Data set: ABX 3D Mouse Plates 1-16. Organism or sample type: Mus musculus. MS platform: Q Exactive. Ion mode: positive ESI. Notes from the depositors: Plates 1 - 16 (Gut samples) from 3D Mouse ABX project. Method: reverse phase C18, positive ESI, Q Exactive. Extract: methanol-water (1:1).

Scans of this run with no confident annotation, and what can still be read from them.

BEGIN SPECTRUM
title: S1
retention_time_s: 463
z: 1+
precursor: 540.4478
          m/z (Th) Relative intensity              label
           89.0599                100
          133.0862                 62
          327.2017                 18        C14H31O8+
          177.1124                 14
          447.3459                  2
          355.3231                  2
           87.0445                  2
          134.0892                  2
           57.0704                  2
           90.0632                  2
END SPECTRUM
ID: [M+NH4]+ of C28H58O8; a weak lead is CCCCCCCCCCCCCCOCCOCCOCCOCCOCCOCCOCCO or something close to it. Likely class: Organooxygen compounds.
Possible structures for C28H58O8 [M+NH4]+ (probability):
- CCCCCCCCCCCCCCOCCOCCOCCOCCOCCOCCOCCO, p=61%
- not listed, p=39%

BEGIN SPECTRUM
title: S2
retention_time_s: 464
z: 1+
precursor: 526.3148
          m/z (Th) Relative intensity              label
          341.3057                100 C21H41O3+ (loss of C3H8NO6P)
           88.0395                 70         C3H6NO2+
          106.0501                 50         C3H8NO3+
          155.0106                 45         C3H8O5P+
          104.1072                 33         C5H14NO+
          184.0732                 24       C5H15NO4P+
           57.0704                 23            C4H9+
           71.0859                 17           C5H11+
          342.3092                 15
           98.9843                 14           H4O4P+
END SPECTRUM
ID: A weak lead: LPS 18:0, C24H48NO9P, [M+H]+.

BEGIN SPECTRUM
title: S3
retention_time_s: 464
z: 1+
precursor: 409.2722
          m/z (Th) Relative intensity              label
          169.0264                100        C4H10O5P+
          113.0000                 89          CH6O4P+
           97.1015                 15           C7H13+
           69.0703                 13            C5H9+
           57.0341                 12           C3H5O+
           57.0704                 11            C4H9+
           83.0859                 10           C6H11+
          367.1949                  7
           71.0859                  6           C5H11+
          111.1169                  4
END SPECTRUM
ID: Ion C20H42O6P+, likely [M+H]+ of C20H41O6P; structure open.
Possible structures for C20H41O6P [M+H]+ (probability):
- CCCCCCCCCCCCCCCC1OCC(COP(=O)(O)OC)O1 (in silico), p=19%
- not listed, p=81%

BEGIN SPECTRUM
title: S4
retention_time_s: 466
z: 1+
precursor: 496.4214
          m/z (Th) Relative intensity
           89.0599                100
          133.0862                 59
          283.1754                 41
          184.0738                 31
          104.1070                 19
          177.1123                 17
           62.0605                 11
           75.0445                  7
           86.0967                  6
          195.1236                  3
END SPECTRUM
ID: Fragments with one fitting formula: 133.0862 C6H13O3+, 104.1070 C5H14NO+, 89.0599 C4H9O2+, 86.0967 C5H12N+, 75.0445 C3H7O2+, 62.0605 C2H8NO+. Commonly read as 133.0862 (polyethylene glycol unit), 104.1070 (choline), 89.0599 (polyethylene glycol unit), though other structures fit.

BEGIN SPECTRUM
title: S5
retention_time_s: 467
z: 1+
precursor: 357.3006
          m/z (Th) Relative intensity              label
          121.1014                100           C9H13+
          135.1171                 88          C10H15+
           95.0857                 74           C7H11+
          247.2424                 73 C18H31+ (loss of C3H10O4)
           81.0702                 67            C6H9+
           69.0703                 58            C5H9+
          265.2527                 54 C18H33O+ (loss of C3H8O3)
           97.1013                 47           C7H13+
           83.0857                 45           C6H11+
           57.0705                 43            C4H9+
END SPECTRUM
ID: A weak lead: MG 18:1, C21H40O4, [M+H]+.

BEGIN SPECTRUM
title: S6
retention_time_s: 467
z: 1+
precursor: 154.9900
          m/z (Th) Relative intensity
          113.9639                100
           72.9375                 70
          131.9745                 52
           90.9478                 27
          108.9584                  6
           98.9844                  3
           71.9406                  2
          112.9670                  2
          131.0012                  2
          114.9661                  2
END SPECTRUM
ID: Likely inorganic or metal-containing ion.

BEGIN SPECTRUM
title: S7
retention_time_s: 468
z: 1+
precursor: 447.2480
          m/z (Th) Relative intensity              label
          183.0421                100
          155.0107                 93
           98.9843                 32
          447.2518                 25 C20H41NaO7P+ (precursor)
          134.9818                  9        CH5NaO4P+
          181.9547                  7
          313.2733                  6 C19H37O3+ (loss of CH4NaO4P)
          245.3086                  6
          297.9660                  6
           55.0547                  5            C4H7+
END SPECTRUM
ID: [M+Na]+ of C20H41O7P; a weak lead is CCCCCCCCCCCCCCCC(=O)OCC(O)COP(=O)(O)OC or something close to it. Likely class: Glycerophospholipids. This scan alone may not settle the call.
Possible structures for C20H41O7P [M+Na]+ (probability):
- CCCCCCCCCCCCCCCC(=O)OCC(O)COP(=O)(O)OC, p=56%
- not listed, p=44%

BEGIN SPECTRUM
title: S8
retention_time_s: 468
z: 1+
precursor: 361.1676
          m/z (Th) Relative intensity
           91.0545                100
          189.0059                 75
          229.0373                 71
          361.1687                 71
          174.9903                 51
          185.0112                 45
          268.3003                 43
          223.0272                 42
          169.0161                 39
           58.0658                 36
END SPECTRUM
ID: Likely metal adduct ion.

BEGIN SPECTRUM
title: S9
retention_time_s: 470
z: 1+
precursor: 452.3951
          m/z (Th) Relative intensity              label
           89.0599                100
          133.0863                 71
          239.1497                 60        C10H23O6+
          177.1134                  9
          120.0812                  9
          186.9476                  7
          141.1318                  7
          305.9229                  7
          103.0623                  7
           78.9342                  6
END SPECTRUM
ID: Likely CCCCCCCCCCCCCCOCCOCCOCCOCCOCCO or a close isomer (C24H50O6, [M+NH4]+). Likely class: Organooxygen compounds.
Possible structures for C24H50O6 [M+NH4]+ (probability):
- CCCCCCCCCCCCCCOCCOCCOCCOCCOCCO, p=73%
- not listed, p=27%

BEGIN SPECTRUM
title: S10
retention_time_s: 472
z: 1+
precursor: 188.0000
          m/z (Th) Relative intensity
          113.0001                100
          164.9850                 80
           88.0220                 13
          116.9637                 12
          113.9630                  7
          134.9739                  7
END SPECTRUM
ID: Likely inorganic or metal-containing ion.

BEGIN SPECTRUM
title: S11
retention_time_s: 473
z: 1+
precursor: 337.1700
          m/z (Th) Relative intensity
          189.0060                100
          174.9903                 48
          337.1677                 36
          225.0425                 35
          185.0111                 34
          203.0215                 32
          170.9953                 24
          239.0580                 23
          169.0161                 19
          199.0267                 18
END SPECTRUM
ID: Reads as nickel adduct ion (NiC15H35O2S+).

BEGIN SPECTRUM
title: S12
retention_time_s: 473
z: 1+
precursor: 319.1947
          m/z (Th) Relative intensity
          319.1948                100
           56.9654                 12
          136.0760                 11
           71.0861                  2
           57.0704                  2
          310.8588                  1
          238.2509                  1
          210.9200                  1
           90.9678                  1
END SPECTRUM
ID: Fragments with one fitting formula: 71.0861 C5H11+, 57.0704 C4H9+.

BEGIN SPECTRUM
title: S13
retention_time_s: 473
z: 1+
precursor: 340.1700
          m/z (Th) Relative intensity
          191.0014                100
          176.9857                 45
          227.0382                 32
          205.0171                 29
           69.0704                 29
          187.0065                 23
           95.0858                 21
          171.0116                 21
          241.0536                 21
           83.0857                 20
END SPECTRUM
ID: Fragments with one fitting formula: 95.0858 C7H11+, 83.0857 C6H11+, 69.0704 C5H9+.

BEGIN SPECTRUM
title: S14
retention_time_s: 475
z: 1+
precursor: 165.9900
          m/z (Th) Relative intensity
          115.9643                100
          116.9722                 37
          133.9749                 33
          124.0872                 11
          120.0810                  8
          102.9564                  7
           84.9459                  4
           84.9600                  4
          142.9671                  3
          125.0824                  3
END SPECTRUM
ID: Likely inorganic or metal-containing ion.

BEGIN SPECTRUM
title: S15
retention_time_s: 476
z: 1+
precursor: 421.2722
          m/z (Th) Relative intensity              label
          155.0108                100         C3H8O5P+
          183.0422                 92        C5H12O5P+
           98.9843                 43           H4O4P+
          169.0264                 30        C4H10O5P+
           57.0704                  8            C4H9+
          113.0001                  6          CH6O4P+
           83.0852                  6           C6H11+
           86.0967                  5
          406.8195                  4
           71.0862                  4           C5H11+
END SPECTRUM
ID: Best ion formula, uncertain: C21H42O6P+.

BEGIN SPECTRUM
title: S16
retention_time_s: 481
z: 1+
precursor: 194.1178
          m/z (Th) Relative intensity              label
          194.1177                100 C11H16NO2+ (precursor)
          135.0443                 61 C8H7O2+ (loss of C3H9N)
           58.0657                 19 C3H8N+ (loss of C8H8O2)
          188.9248                  2
          136.0470                  1
          107.0490                  1
          176.0822                  1
          152.0931                  1
          152.0229                  1
           69.9282                  1
END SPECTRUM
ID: [M]+ of C11H16NO2; best candidate, uncertain: (4-carboxyphenyl)methyl-trimethylazanium, C[N+](C)(C)Cc1ccc(C(=O)O)cc1.
Possible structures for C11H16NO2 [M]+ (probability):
- (4-carboxyphenyl)methyl-trimethylazanium, C[N+](C)(C)Cc1ccc(C(=O)O)cc1, p=58%
- (3-carboxyphenyl)methyl-trimethylazanium, C[N+](C)(C)Cc1cccc(C(=O)O)c1, p=6%
- not listed, p=36%

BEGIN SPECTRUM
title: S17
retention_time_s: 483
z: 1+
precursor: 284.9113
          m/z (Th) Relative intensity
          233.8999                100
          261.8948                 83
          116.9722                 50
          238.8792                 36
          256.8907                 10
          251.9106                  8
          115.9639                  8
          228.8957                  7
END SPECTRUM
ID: Likely inorganic or metal-containing ion.

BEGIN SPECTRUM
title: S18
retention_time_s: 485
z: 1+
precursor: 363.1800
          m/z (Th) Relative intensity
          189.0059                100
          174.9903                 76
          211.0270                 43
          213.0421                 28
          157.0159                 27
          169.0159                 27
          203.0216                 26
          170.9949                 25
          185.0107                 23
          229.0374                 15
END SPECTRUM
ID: Likely metal adduct ion.

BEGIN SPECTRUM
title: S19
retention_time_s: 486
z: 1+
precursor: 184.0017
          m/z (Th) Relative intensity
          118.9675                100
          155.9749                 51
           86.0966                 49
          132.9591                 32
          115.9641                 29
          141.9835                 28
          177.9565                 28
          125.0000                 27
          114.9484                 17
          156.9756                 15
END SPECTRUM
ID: Likely inorganic or metal-containing ion.

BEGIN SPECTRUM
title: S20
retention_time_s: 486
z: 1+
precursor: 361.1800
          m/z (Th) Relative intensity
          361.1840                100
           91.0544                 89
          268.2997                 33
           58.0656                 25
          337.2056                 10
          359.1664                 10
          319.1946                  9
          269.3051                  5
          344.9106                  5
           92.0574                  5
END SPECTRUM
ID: Reads as iron adduct ion (FeC18H31N3O+). This scan alone may not settle the call.

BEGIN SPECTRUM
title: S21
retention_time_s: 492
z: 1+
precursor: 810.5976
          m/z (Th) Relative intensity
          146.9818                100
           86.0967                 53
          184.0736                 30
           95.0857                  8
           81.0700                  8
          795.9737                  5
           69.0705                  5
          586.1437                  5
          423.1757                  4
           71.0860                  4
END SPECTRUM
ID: Best ion formula, uncertain: C46H85NO8P+. This scan alone may not settle the call. Some main peaks are unassigned, so the spectrum may be mixed.

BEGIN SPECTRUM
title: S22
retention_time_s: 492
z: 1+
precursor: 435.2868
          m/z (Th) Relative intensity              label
          169.0263                100        C4H10O5P+
          112.9999                 82          CH6O4P+
          331.1786                 26
          349.1933                 20
          184.0744                 18
          395.1232                 10
          173.0112                  8
           81.0700                  8            C6H9+
           97.1009                  7           C7H13+
          189.0053                  6
END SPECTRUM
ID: Ion C22H44O6P+, likely [M+H]+ of C22H43O6P; structure open. This scan alone may not settle the call.
Possible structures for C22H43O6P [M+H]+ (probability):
- CCCCCCCCC=CCCCCCCC=COCC(O)COP(=O)(O)OC (in silico), p=13%
- not listed, p=87%

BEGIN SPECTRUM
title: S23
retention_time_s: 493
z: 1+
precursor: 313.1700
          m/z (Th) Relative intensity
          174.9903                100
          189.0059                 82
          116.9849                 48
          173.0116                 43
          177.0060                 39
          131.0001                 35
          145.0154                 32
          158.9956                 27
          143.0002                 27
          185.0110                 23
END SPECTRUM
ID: Not annotated.

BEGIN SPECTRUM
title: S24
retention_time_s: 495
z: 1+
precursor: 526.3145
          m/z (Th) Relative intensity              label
          341.3059                100 C21H41O3+ (loss of C3H8NO6P)
           88.0395                 69         C3H6NO2+
          155.0111                 39         C3H8O5P+
          106.0499                 34         C3H8NO3+
          184.0736                 26       C5H15NO4P+
          104.1072                 24         C5H14NO+
           98.9844                 19           H4O4P+
           57.0704                 10            C4H9+
           71.0859                  9           C5H11+
          354.3020                  8 C21H40NO3+ (loss of C3H9O6P)
END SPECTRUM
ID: A weak lead: LPS 18:0, C24H48NO9P, [M+H]+.

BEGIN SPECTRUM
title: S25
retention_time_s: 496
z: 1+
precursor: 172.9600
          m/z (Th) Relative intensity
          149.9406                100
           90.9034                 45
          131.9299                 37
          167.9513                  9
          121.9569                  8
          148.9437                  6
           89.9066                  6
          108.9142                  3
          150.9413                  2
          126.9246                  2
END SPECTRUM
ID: Likely inorganic or metal-containing ion.

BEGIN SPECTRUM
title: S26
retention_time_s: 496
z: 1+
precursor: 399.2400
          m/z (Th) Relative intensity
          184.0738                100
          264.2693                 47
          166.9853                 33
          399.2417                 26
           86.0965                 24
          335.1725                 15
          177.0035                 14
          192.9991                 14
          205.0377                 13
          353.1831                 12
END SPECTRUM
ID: Fragments with one fitting formula: 86.0965 C5H12N+.

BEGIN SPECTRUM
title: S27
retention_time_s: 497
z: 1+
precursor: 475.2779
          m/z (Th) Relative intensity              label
          475.2797                100 C22H45NaO7P+ (precursor)
          134.9819                 49        CH5NaO4P+
          363.1724                 29
          251.0470                 26
          341.3064                 25 C21H41O3+ (loss of CH4NaO4P)
          307.1096                 21
           57.0704                 14            C4H9+
           71.0859                  5           C5H11+
          209.0192                  5      C4H11NaO6P+
           95.0861                  4           C7H11+
END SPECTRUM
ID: [M+Na]+ of C22H45O7P; a weak lead is CCCCCCCCCCCCCCCCCC(=O)OCC(O)COP(=O)(O)OC or something close to it.
Possible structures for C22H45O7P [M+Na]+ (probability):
- CCCCCCCCCCCCCCCCCC(=O)OCC(O)COP(=O)(O)OC, p=55%
- not listed, p=45%

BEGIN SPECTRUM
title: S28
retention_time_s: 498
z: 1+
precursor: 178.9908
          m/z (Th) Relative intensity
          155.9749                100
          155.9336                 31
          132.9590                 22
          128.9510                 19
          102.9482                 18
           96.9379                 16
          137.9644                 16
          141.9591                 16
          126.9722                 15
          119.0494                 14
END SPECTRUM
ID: Likely inorganic or metal-containing ion.

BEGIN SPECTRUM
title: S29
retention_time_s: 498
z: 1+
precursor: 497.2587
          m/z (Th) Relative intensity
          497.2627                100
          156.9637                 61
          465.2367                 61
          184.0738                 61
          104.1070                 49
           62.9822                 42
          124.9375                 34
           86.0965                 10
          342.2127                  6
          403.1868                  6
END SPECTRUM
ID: Fragments with one fitting formula: 104.1070 C5H14NO+, 86.0965 C5H12N+. Commonly read as 104.1070 (choline), though other structures fit.

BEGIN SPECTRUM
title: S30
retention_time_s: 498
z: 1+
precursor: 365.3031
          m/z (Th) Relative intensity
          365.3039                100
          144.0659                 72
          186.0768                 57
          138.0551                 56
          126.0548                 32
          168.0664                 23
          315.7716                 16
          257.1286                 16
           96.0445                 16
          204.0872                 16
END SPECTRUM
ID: Fragments with one fitting formula: 144.0659 C6H10NO3+, 138.0551 C7H8NO2+, 96.0445 C5H6NO+.

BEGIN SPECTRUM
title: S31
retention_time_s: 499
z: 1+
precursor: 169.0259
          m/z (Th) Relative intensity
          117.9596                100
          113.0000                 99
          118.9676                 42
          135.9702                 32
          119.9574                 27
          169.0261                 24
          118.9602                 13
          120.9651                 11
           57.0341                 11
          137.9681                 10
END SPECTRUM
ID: Composition C4H10O5P+; not identified further. This scan alone may not settle the call. Some main peaks are unassigned, so the spectrum may be mixed.

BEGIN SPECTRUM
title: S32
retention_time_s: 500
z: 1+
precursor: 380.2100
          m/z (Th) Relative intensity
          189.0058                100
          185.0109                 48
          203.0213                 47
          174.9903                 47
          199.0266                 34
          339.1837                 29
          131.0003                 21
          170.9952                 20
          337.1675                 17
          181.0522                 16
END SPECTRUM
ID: Likely metal adduct ion.

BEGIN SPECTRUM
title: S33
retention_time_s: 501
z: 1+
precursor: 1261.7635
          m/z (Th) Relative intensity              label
          186.0764                100        C8H12NO4+
          204.0869                 93        C8H14NO5+
          144.0657                 58        C6H10NO3+
          138.0552                 53         C7H8NO2+
          126.0551                 52         C6H8NO2+
          366.1400                 52      C14H24NO10+
          168.0657                 22        C8H10NO3+
           60.0450                 18          C2H6NO+
           96.0447                  7          C5H6NO+
           98.0602                  7          C5H8NO+
END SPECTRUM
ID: Best ion formula, uncertain: C60H113N2O25+. Another ion of the same compound would help confirm this.

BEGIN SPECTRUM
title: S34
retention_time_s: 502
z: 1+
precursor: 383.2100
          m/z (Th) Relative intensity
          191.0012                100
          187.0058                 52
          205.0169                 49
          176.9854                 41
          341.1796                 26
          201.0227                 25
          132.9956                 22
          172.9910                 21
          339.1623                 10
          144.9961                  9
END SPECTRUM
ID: Ranked ion formulas (unconfirmed): C17H35O7S+ 0.66. If right, neutral C17H34O7S, [M+H]+. If C17H35O7S+: fragment formulas: 205.0169 C7H9O5S+, 201.0227 C8H9O4S+, 191.0012 C6H7O5S+, 187.0058 C7H7O4S+, 176.9854 C5H5O5S+, 172.9910 C6H5O4S+, 144.9961 C5H5O3S+, 132.9956 C4H5O3S+.
